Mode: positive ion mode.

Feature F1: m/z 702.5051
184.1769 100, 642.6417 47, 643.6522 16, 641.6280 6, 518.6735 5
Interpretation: Tentative composition C38H73NO8P+. This scan alone may not settle the call. Much of the strong signal is not assigned to this ion. Observed at 2808 s.

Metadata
Organism or sample type: Homo sapiens
Acquired on: LTQ Orbitrap Velos
Sample metadata: treatment: icMERS-CoV infection; time: 12 h; method: lipidomics LC-MS/MS positive mode, HSS T3 column, LTQ Orbitrap Velos; material: primary human airway epithelial cells
Dataset: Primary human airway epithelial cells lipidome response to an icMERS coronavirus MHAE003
